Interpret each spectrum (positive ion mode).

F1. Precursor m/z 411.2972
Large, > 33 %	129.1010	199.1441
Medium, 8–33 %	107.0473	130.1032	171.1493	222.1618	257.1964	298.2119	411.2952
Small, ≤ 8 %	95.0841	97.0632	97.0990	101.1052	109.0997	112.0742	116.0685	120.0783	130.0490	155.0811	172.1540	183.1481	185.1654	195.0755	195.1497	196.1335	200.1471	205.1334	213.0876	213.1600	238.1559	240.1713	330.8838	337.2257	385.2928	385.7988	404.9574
By mass alone: 171.1493 C9H19N2O+, 116.0685 C5H10NO2+. Candidate ion formulas, none certain: C26H39N2O2+ (score 0.21, explains 88%). Observed at 6.6 min.

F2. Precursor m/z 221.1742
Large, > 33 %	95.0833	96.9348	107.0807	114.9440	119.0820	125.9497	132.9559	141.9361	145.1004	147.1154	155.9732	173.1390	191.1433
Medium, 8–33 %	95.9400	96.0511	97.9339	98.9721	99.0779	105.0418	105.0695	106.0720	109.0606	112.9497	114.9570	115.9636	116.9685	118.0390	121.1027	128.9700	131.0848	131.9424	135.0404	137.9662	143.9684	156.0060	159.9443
No confident match or formula. Observed at 12.9 min.

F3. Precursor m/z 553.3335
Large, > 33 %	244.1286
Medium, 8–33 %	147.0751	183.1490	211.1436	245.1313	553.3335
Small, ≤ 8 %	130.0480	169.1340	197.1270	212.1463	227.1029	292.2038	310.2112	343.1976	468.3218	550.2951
[M+H]+ of C26H44N6O7; a weak lead is CC(C)CC(N)C(=O)N1CCCC1C(=O)NC(C(=O)N1CCCC1C(=O)NC(CCC(N)=O)C(=O)O)C(C)C or something close to it. (p = 0.54). Observed at 4.1 min.
Fragment ions: 553.3335 = C26H45N6O7+ (precursor); 211.1436 = C11H19N2O2+; 183.1490 = C10H19N2O+; 147.0751 = C5H11N2O3+
Structure candidates for C26H44N6O7 [M+H]+, most likely first: CC(C)CC(N)C(=O)N1CCCC1C(=O)NC(C(=O)N1CCCC1C(=O)NC(CCC(N)=O)C(=O)O)C(C)C 0.54; CCC(C)C(N)C(=O)N1CCCC1C(=O)NC(C(=O)N1CCCC1C(=O)NC(CCC(N)=O)C(=O)O)C(C)C (in silico) 0.07; other 0.39

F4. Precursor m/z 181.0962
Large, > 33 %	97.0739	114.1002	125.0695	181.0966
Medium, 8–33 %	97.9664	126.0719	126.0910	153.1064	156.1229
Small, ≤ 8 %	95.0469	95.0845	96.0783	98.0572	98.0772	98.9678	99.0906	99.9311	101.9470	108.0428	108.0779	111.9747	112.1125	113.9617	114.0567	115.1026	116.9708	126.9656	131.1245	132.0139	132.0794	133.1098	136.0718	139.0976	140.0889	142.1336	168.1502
Best ion formula, uncertain: C9H13N2O2+. A better scan would help confirm this. (p = 0.72). Observed at 3.3 min.
Fragment ions: 181.0966 = C9H13N2O2+ (precursor); 126.0910 = C7H12NO+ (C2HNO lost); 125.0695 = C6H9N2O+ (C3H4O lost); 99.0906 = C5H11N2+ (C4H2O2 lost); 97.0739 = C5H9N2+ (C4H4O2 lost); 95.0469 = C6H7O+ (C3H6N2O lost)

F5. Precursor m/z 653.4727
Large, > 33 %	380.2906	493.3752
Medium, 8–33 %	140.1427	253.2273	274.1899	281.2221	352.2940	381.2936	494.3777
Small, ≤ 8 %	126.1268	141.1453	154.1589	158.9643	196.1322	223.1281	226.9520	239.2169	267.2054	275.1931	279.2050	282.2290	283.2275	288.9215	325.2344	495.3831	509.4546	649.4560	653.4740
By mass alone: 154.1589 C10H20N+, 140.1427 C9H18N+. Observed at 11.4 min.

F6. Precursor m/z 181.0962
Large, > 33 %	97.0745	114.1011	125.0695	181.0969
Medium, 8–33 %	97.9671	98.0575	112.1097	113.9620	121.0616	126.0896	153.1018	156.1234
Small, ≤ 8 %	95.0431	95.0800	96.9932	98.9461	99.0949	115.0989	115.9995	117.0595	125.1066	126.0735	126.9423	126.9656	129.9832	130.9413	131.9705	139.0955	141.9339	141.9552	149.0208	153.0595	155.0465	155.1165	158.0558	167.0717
Best ion formula, uncertain: C9H13N2O2+. (p = 0.74). Observed at 3.2 min.
Fragment ions: 181.0969 = C9H13N2O2+ (precursor); 153.1018 = C8H13N2O+ (CO lost); 126.0896 = C7H12NO+ (C2HNO lost); 125.0695 = C6H9N2O+ (C3H4O lost); 98.0575 = C5H8NO+ (C4H5NO lost); 97.0745 = C5H9N2+ (C4H4O2 lost)

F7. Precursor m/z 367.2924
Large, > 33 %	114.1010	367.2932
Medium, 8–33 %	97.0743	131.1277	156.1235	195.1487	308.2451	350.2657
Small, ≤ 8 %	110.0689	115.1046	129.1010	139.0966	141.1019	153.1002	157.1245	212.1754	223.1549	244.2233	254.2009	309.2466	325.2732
Candidate ion formulas, none certain: C21H39N2O3+ (score 0.88, explains 86%). If right, neutral C21H38N2O3, [M+H]+. Under C21H39N2O3+: main product ions: 350.2657 C21H36NO3+, 195.1487 C11H19N2O+, 97.0743 C5H9N2+. Observed at 3.9 min.

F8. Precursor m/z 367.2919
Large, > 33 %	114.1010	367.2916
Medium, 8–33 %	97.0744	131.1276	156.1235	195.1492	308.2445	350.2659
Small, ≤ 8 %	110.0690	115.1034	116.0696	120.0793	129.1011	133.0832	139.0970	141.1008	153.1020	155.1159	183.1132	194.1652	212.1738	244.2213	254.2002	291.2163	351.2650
Candidate ion formulas, none certain: C21H39N2O3+ (score 0.89, explains 89%). If right, neutral C21H38N2O3, [M+H]+. Under C21H39N2O3+: main product ions: 350.2659 C21H36NO3+, 195.1492 C11H19N2O+, 155.1159 C8H15N2O+, 97.0744 C5H9N2+. Observed at 3.8 min.

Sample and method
Organism or sample type: Xenorhabdus
MS platform: impact
Preparation in this study: Bacterial culture extracts analysed by UPLC-HRMS on a Bruker impact QTOF instrument.
Title: Xenorhabdus Photorhabdus GoetheUni
